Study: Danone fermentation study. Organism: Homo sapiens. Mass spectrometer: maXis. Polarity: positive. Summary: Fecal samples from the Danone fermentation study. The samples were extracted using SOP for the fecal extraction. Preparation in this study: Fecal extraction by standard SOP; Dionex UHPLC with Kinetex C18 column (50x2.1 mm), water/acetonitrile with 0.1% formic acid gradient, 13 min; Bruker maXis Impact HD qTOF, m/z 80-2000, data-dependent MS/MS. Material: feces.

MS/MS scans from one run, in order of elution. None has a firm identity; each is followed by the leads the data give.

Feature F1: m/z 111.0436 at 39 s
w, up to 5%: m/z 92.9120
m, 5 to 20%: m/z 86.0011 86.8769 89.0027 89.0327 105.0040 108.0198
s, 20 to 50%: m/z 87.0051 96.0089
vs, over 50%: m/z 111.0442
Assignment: Tentative composition C6H7O2+. A better scan would help confirm this.

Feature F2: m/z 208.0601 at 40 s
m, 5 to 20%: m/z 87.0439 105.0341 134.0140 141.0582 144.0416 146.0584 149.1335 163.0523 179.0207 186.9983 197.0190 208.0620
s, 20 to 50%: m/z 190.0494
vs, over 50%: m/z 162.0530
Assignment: Tentative composition C10H10NO4+.

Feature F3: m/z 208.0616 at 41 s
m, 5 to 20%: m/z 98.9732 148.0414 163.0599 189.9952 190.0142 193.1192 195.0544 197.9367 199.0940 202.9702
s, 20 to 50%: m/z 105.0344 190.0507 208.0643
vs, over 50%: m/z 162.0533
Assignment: Ion formula C10H10NO4+; adduct and structure open. A better scan would help confirm this.
